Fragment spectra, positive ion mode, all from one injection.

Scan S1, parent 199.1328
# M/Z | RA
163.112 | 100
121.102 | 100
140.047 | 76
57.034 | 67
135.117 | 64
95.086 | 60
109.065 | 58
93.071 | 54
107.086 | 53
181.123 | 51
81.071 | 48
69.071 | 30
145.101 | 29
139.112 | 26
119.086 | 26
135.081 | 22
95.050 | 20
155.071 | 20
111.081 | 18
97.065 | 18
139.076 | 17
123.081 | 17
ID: Ion C11H19O3+, likely [M+H]+ of C11H18O3; structure open. (p = 0.75). RT 674 s.
Annotated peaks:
  57.034: C3H5O+
  69.071: C5H9+
  81.071: C6H9+
  93.071: C7H9+
  95.050: C6H7O+
  95.086: C7H11+
  97.065: C6H9O+
  107.086: C8H11+ (loss of C3H8O3)
  109.065: C7H9O+ (loss of C4H10O2)
  111.081: C7H11O+ (loss of C4H8O2)
  119.086: C9H11+ (loss of C2H8O3)
  121.102: C9H13+ (loss of C2H6O3)
  123.081: C8H11O+ (loss of C3H8O2)
  135.081: C9H11O+ (loss of C2H8O2)
  135.117: C10H15+ (loss of CH2O2 + H2O)
  139.076: C8H11O2+ (loss of C3H8O)
  139.112: C9H15O+ (loss of C2H4O2)
  145.101: C11H13+ (loss of 3 H2O)
  155.071: C8H11O3+ (loss of C3H8)
  163.112: C11H15O+ (loss of 2 H2O)
  181.123: C11H17O2+ (loss of H2O)

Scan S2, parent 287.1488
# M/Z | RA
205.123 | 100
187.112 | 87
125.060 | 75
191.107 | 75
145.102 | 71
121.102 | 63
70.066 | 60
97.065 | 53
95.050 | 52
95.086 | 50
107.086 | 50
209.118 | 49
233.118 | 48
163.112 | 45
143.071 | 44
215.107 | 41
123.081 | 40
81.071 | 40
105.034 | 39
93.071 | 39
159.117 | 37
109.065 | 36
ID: Neutral losses: 3 H2O to 233.118, C6H12O6 to 107.086. Fragments with one fitting formula: 121.102 C9H13+, 109.065 C7H9O+, 107.086 C8H11+, 97.065 C6H9O+, 95.086 C7H11+, 95.050 C6H7O+, 93.071 C7H9+, 81.071 C6H9+, 70.066 C4H8N+. Possible markers: 70.066 (proline immonium). RT 675 s.

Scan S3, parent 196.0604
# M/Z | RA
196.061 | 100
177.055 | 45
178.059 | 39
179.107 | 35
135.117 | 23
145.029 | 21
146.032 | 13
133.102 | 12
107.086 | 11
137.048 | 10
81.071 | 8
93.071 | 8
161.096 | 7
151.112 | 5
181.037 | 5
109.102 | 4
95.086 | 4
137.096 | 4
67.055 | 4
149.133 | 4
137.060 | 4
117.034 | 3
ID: Best ion formula, uncertain: C9H10NO4+. Another ion of the same compound would help confirm this. Some main peaks are unassigned, so the spectrum may be mixed. RT 676 s.

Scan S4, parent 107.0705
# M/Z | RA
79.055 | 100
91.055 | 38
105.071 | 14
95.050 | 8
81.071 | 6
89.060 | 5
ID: Composition C4H11O3+; not identified further. This scan alone may not settle the call. Some main peaks are unassigned, so the spectrum may be mixed. RT 676 s.

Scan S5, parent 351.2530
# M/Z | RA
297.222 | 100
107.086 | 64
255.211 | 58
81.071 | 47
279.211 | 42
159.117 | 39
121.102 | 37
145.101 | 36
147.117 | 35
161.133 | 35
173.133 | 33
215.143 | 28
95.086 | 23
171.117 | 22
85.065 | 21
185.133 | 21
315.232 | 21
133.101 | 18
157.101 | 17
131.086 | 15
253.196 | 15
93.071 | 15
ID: Ion C21H35O4+, likely [M+H]+ of C21H34O4; structure open. (p = 0.86). RT 676 s.
Annotated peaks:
  81.071: C6H9+
  85.065: C5H9O+
  93.071: C7H9+
  95.086: C7H11+
  107.086: C8H11+
  121.102: C9H13+
  131.086: C10H11+
  133.101: C10H13+
  145.101: C11H13+
  147.117: C11H15+
  157.101: C12H13+
  159.117: C12H15+
  161.133: C12H17+
  171.117: C13H15+
  173.133: C13H17+
  185.133: C14H17+
  253.196: C19H25+ (loss of C2H10O4)
  255.211: C19H27+ (loss of C2H8O4)
  279.211: C21H27+ (loss of H8O4)
  297.222: C21H29O+ (loss of 3 H2O)
  315.232: C21H31O2+ (loss of 2 H2O)

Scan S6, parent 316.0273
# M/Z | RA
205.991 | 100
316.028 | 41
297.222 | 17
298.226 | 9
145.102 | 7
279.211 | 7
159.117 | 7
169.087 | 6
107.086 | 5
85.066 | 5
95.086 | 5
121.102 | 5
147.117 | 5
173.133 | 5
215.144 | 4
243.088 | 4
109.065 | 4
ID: Fragments with one fitting formula: 107.086 C8H11+, 95.086 C7H11+, 85.066 C5H9O+. RT 677 s.

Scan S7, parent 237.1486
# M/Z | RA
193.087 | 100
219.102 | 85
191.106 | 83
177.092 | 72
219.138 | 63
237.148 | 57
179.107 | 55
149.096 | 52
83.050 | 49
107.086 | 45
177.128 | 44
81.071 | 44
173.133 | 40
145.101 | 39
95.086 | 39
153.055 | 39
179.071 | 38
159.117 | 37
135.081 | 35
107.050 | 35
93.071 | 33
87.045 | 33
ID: Neutral losses: H2O to 219.138, C2H4O2 to 177.128, CH2O2 + H2O to 173.133. Fragments with one fitting formula: 173.133 C13H17+, 159.117 C12H15+, 145.101 C11H13+, 107.086 C8H11+, 107.050 C7H7O+, 95.086 C7H11+, 93.071 C7H9+, 87.045 C4H7O2+, 83.050 C5H7O+, 81.071 C6H9+. RT 681 s.

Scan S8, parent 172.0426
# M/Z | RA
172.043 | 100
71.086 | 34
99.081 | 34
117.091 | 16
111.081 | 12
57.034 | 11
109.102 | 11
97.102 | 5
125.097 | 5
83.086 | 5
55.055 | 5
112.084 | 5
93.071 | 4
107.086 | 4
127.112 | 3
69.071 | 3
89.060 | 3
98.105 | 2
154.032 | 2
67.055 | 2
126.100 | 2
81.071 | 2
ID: Fragments with one fitting formula: 93.071 C7H9+, 81.071 C6H9+, 69.071 C5H9+, 67.055 C5H7+, 57.034 C3H5O+, 55.055 C4H7+. RT 685 s.

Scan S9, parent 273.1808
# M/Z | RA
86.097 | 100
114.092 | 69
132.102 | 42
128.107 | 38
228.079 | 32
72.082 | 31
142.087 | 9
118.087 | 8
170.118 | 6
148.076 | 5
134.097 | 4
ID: Ion C13H25N2O4+, likely [M+H]+ of C13H24N2O4; structure open. Class: Carboxylic acids and derivatives. This scan alone may not settle the call. (p = 0.79). RT 689 s.
Annotated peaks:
  72.082: C4H10N+
  86.097: C5H12N+
  114.092: C6H12NO+
  118.087: C5H12NO2+
  128.107: C7H14NO+
  132.102: C6H14NO2+
  134.097: C9H12N+
  142.087: C7H12NO2+
  148.076: C9H10NO+
  170.118: C9H16NO2+

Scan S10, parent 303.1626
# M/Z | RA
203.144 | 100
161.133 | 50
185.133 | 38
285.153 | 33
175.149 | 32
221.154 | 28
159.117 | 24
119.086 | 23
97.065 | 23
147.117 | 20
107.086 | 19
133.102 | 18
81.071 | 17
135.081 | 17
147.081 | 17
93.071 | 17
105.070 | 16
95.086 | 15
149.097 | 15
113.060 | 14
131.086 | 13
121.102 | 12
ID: Neutral losses: H2O to 285.153. Ranked ion formulas (unconfirmed): C15H27O4S+, score 0.85; C18H24ClN2+, score 0.15. If right, neutral C15H26O4S, [M+H]+. If C15H27O4S+: main product ions: 285.153 C15H25O3S+, 221.154 C14H21O2+, 203.144 C14H19O+, 185.133 C14H17+, 175.149 C13H19+, 161.133 C12H17+, 159.117 C12H15+, 149.097 C10H13O+, 147.117 C11H15+, 147.081 C10H11O+, 135.081 C9H11O+, 133.102 C10H13+, 131.086 C10H11+, 121.102 C9H13+, 119.086 C9H11+, 113.060 C6H9O2+, 107.086 C8H11+, 105.070 C8H9+, 97.065 C6H9O+, 95.086 C7H11+, 93.071 C7H9+, 81.071 C6H9+. RT 693 s.

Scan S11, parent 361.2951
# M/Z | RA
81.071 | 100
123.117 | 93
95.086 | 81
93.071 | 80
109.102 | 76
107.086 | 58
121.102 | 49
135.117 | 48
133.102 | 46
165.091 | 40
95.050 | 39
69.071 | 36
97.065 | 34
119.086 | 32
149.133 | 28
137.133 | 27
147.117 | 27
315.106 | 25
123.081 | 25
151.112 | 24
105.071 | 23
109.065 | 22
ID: Ion C20H41O5+, likely [M+H]+ of C20H40O5; structure open. (p = 0.75). RT 695 s.
Annotated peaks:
  69.071: C5H9+
  81.071: C6H9+
  93.071: C7H9+
  95.050: C6H7O+
  95.086: C7H11+
  97.065: C6H9O+
  105.071: C8H9+
  107.086: C8H11+
  109.065: C7H9O+
  109.102: C8H13+
  119.086: C9H11+
  121.102: C9H13+
  123.081: C8H11O+
  123.117: C9H15+
  133.102: C10H13+
  135.117: C10H15+
  137.133: C10H17+
  147.117: C11H15+
  149.133: C11H17+
  151.112: C10H15O+
  165.091: C10H13O2+

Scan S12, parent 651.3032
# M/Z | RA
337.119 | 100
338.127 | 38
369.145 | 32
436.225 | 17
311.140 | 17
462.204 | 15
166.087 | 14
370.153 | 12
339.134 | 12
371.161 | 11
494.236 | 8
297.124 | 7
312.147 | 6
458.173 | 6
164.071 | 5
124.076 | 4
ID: Best ion formula, uncertain: C34H43N4O9+. (p = 0.54). RT 695 s.
Annotated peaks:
  124.076: C7H10NO+
  164.071: C9H10NO2+
  166.087: C9H12NO2+
  297.124: C17H17N2O3+
  311.140: C18H19N2O3+
  337.119: C19H17N2O4+
  338.127: C16H20NO7+
  339.134: C19H19N2O4+
  369.145: C20H21N2O5+
  370.153: C17H24NO8+
  371.161: C20H23N2O5+
  436.225: C25H30N3O4+
  458.173: C26H24N3O5+
  462.204: C26H28N3O5+
  494.236: C32H32NO4+

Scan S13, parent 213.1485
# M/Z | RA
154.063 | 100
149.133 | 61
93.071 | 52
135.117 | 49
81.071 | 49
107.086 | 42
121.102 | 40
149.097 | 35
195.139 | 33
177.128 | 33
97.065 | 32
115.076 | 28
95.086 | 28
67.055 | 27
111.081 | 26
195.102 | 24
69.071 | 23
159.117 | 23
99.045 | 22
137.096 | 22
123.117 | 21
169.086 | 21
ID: Composition C12H21O3+; not identified further. (p = 1.00). RT 700 s.
Annotated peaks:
  67.055: C5H7+
  69.071: C5H9+
  81.071: C6H9+
  93.071: C7H9+
  95.086: C7H11+
  97.065: C6H9O+
  99.045: C5H7O2+
  107.086: C8H11+
  111.081: C7H11O+
  115.076: C6H11O2+ (loss of C6H10O)
  121.102: C9H13+ (loss of C3H8O3)
  123.117: C9H15+ (loss of C3H6O3)
  135.117: C10H15+ (loss of C2H6O3)
  137.096: C9H13O+ (loss of C3H8O2)
  149.097: C10H13O+ (loss of C2H8O2)
  149.133: C11H17+ (loss of CH2O2 + H2O)
  159.117: C12H15+ (loss of 3 H2O)
  169.086: C9H13O3+ (loss of C3H8)
  177.128: C12H17O+ (loss of 2 H2O)
  195.139: C12H19O2+ (loss of H2O)

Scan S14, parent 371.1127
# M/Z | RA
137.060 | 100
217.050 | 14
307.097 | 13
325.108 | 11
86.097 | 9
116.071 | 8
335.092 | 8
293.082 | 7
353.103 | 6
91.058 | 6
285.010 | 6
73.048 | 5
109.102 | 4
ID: Ion C20H19O7+, likely [M+H]+ of C20H18O7; structure open. (p = 0.85). RT 700 s.
Annotated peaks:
  109.102: C8H13+
  137.060: C8H9O2+
  217.050: C12H9O4+
  293.082: C18H13O4+ (loss of C2H6O3)
  307.097: C19H15O4+ (loss of CH2O2 + H2O)
  325.108: C19H17O5+ (loss of CH2O2)
  335.092: C20H15O5+ (loss of 2 H2O)
  353.103: C20H17O6+ (loss of H2O)

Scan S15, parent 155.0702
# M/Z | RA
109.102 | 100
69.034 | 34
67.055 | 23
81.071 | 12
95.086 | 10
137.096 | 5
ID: Ion C8H11O3+, likely [M+H]+ of C8H10O3; structure open. Some main peaks are unassigned, so the spectrum may be mixed. RT 701 s.

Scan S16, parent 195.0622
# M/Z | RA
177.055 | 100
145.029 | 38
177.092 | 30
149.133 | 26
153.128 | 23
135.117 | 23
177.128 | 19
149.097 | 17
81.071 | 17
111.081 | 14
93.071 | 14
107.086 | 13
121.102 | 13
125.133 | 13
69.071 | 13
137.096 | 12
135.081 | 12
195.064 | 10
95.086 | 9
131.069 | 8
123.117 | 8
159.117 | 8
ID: Best ion formula, uncertain: C8H12NaO4+. Another ion of the same compound would help confirm this. RT 701 s.

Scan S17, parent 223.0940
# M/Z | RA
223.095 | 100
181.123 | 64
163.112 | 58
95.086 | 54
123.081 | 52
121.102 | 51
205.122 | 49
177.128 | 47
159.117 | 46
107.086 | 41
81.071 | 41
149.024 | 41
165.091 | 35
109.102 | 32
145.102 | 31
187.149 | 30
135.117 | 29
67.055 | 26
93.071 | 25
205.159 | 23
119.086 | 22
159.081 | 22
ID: Ion C10H16NaO4+, likely [M+Na]+ of C10H16O4; structure open. This scan alone may not settle the call. (p = 0.72). RT 702 s.
Annotated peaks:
  67.055: C5H7+
  81.071: C6H9+
  93.071: C7H9+
  95.086: C7H11+
  107.086: C8H11+
  109.102: C8H13+
  119.086: C9H11+
  121.102: C9H13+
  123.081: C8H11O+
  165.091: C10H13O2+ (loss of H3NaO2)
  223.095: C10H16NaO4+ (precursor)

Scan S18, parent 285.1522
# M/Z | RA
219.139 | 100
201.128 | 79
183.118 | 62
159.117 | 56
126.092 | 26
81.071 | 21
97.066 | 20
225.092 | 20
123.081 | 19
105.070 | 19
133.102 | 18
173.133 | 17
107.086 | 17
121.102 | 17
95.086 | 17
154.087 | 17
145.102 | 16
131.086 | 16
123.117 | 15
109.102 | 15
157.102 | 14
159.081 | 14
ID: Ion C15H25O3S+, likely [M+H]+ of C15H24O3S; structure open. (p = 0.71). RT 704 s.
Annotated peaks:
  81.071: C6H9+
  95.086: C7H11+
  97.066: C6H9O+
  105.070: C8H9+
  107.086: C8H11+
  109.102: C8H13+
  121.102: C9H13+
  123.081: C8H11O+
  123.117: C9H15+
  131.086: C10H11+
  133.102: C10H13+
  145.102: C11H13+
  157.102: C12H13+
  159.117: C12H15+
  173.133: C13H17+
  183.118: C14H15+
  201.128: C14H17O+ (loss of CH8O2S)
  219.139: C14H19O2+ (loss of CH6OS)
Chance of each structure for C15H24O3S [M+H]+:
  CSCC1C2CCC(O2)C1CC=CCCCC(=O)O: 19%
  none of these: 81%

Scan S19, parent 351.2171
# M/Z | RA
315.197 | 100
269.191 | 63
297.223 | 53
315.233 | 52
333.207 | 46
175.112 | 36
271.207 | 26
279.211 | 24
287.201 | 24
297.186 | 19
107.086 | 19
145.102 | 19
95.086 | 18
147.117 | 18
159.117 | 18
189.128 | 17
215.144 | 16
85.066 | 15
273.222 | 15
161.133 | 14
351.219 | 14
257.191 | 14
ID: Ion C20H31O5+, likely [M+H]+ of C20H30O5; structure open. (p = 0.79). RT 705 s.
Annotated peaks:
  85.066: C5H9O+
  95.086: C7H11+
  107.086: C8H11+
  145.102: C11H13+
  147.117: C11H15+
  159.117: C12H15+
  161.133: C12H17+
  175.112: C12H15O+
  189.128: C13H17O+
  215.144: C15H19O+
  257.191: C18H25O+ (loss of C2H6O4)
  269.191: C19H25O+ (loss of CH6O4)
  271.207: C19H27O+ (loss of CH4O4)
  273.222: C19H29O+ (loss of CH2O4)
  287.201: C19H27O2+ (loss of CH2O2 + H2O)
  297.186: C20H25O2+ (loss of 3 H2O)
  315.197: C20H27O3+ (loss of 2 H2O)
  333.207: C20H29O4+ (loss of H2O)
  351.219: C20H31O5+ (precursor)

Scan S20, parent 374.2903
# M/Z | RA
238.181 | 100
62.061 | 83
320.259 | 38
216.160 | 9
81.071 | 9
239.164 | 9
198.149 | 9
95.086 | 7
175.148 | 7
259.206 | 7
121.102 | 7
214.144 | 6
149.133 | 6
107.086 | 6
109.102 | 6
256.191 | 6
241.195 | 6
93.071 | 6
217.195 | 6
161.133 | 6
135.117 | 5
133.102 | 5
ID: Composition C20H40NO5+; not identified further. (p = 0.99). RT 707 s.
Annotated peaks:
  62.061: C2H8NO+
  81.071: C6H9+
  93.071: C7H9+
  95.086: C7H11+
  107.086: C8H11+
  109.102: C8H13+
  121.102: C9H13+
  133.102: C10H13+
  135.117: C10H15+
  149.133: C11H17+
  161.133: C12H17+
  175.148: C13H19+
  198.149: C11H20NO2+
  214.144: C11H20NO3+
  216.160: C11H22NO3+
  241.195: C18H25+
  256.191: C14H26NO3+
  259.206: C18H27O+
  320.259: C20H34NO2+ (loss of 3 H2O)

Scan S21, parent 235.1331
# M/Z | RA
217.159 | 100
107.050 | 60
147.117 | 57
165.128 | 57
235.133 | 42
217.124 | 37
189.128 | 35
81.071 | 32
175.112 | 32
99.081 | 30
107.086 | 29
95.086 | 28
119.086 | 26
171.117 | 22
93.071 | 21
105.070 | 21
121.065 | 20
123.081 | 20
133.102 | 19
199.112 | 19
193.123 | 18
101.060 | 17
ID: Composition C14H19O3+; not identified further. (p = 1.00). RT 708 s.
Annotated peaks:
  81.071: C6H9+
  93.071: C7H9+
  95.086: C7H11+
  99.081: C6H11O+
  101.060: C5H9O2+
  105.070: C8H9+
  107.050: C7H7O+
  107.086: C8H11+
  119.086: C9H11+
  121.065: C8H9O+
  123.081: C8H11O+
  133.102: C10H13+
  147.117: C11H15+ (loss of C3H4O3)
  165.128: C11H17O+ (loss of C3H2O2)
  171.117: C13H15+ (loss of CH2O2 + H2O)
  175.112: C12H15O+ (loss of C2H4O2)
  189.128: C13H17O+ (loss of CH2O2)
  193.123: C12H17O2+ (loss of C2H2O)
  199.112: C14H15O+ (loss of 2 H2O)
  217.124: C14H17O2+ (loss of H2O)
  235.133: C14H19O3+ (precursor)

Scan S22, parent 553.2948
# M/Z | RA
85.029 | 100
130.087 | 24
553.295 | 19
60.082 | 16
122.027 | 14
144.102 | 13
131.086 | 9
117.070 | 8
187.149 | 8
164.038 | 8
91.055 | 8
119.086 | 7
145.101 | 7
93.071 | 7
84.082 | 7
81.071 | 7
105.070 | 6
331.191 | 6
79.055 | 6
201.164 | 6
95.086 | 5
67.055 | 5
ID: Fragments with one fitting formula: 145.101 C11H13+, 131.086 C10H11+, 119.086 C9H11+, 117.070 C9H9+, 105.070 C8H9+, 95.086 C7H11+, 93.071 C7H9+, 91.055 C7H7+, 85.029 C4H5O2+, 84.082 C5H10N+, 81.071 C6H9+, 79.055 C6H7+, 67.055 C5H7+, 60.082 C3H10N+. Possible markers: 85.029 (the acylcarnitine marker). Ranked ion formulas (unconfirmed): C28H45N2O7S+, score 0.24. RT 708 s.

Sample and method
Organism: Mus musculus
MS platform: Q-Exactive
Study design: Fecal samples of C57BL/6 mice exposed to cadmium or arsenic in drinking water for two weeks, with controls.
Method: nanoLC Q-Exactive positive DDA
Medium: drinking water
Time: 2 weeks exposure
Material: feces
Strain: C57BL/6
Title: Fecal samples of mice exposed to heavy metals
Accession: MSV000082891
